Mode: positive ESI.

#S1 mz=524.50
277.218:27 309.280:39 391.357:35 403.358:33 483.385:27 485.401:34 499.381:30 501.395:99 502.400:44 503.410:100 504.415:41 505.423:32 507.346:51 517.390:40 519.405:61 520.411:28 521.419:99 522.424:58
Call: Likely siloxane background ion. This scan alone may not settle the call. Estimated probability 0.93. It comes off at 1361 s.

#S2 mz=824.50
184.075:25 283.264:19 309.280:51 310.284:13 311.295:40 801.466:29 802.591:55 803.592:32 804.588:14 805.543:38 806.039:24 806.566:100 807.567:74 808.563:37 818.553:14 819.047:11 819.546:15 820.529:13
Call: Likely siloxane background ion. This scan alone may not settle the call. Estimated probability 0.93. It comes off at 1361 s.

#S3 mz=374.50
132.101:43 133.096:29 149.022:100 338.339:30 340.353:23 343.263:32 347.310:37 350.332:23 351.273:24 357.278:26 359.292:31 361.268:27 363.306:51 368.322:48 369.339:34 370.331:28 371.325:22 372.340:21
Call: Likely siloxane background ion. This scan alone may not settle the call. Estimated probability 0.93. It comes off at 1362 s.

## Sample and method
Organism: Homo sapiens
Instrument: TripleTOF 5600+
Clinical group: NASH with hepatocellular carcinoma
Material: serum
Method: SWATH positive mode
Dataset: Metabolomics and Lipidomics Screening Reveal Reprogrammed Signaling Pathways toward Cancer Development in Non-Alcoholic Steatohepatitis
Tags: NASH, HCC, Cancer, Metabolomics
Accession: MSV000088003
